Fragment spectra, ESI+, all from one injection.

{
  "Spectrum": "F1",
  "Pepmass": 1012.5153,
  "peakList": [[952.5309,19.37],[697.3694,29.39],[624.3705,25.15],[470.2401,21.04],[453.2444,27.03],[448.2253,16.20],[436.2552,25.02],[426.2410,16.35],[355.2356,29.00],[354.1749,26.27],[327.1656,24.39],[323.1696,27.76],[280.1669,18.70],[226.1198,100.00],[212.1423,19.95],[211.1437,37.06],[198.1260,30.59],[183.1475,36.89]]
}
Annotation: No annotation. Retention time: 290 s.

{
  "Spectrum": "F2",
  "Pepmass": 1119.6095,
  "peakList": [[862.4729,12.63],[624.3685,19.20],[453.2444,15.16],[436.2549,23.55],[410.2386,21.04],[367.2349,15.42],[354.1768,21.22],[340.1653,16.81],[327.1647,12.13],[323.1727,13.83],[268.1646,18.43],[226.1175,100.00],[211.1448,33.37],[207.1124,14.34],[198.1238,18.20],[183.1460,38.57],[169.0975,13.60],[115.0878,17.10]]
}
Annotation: Fragments with one fitting formula: 169.0975 C8H13N2O2+. Retention time: 315 s.

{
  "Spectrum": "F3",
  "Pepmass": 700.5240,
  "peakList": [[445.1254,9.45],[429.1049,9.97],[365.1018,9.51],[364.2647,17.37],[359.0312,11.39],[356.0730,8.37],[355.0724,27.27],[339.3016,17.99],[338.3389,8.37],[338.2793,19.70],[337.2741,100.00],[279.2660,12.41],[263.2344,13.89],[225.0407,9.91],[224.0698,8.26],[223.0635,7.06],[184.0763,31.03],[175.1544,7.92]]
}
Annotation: Ion formula C39H75NO7P+; adduct and structure open. Likely class: Glycerophospholipids. A better scan would help confirm this. Retention time: 581 s.
Peak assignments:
  364.2647: C25H34NO+
  337.2741: C21H37O3+
  184.0763: C12H10NO+

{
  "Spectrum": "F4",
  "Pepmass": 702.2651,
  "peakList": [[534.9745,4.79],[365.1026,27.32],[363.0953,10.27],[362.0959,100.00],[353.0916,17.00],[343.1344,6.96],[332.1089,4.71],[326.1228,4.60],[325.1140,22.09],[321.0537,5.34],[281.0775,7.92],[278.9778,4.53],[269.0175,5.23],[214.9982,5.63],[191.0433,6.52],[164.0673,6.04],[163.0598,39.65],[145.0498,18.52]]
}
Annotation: Tentative composition C24H48NO22+. This ion alone may not settle the call. Retention time: 52 s.
Peak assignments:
  365.1026: C21H17O6+
  363.0953: C17H17NO8+•
  343.1344: C23H19O3+
  326.1228: C15H20NO7+
  325.1140: C12H21O10+
  163.0598: C6H11O5+
  145.0498: C6H9O4+

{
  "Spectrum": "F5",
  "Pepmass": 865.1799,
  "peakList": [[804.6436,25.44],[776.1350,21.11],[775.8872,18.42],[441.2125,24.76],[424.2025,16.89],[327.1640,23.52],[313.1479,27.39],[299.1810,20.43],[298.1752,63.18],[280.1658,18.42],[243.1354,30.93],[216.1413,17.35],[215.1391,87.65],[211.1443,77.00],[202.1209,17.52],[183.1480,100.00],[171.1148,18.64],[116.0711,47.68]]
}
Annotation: Fragments with one fitting formula: 116.0711 C5H10NO2+. Retention time: 213 s.

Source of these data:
Sample origin: Homo sapiens
Acquired on: maXis
This injection: material: breast milk; method: positive ESI, C18 RP-UPLC, maXis Impact, 10 uL injection; extract: methanol-water (4:1); clinical group: healthy
Tags: breast milk, GNPS, SEED CMI
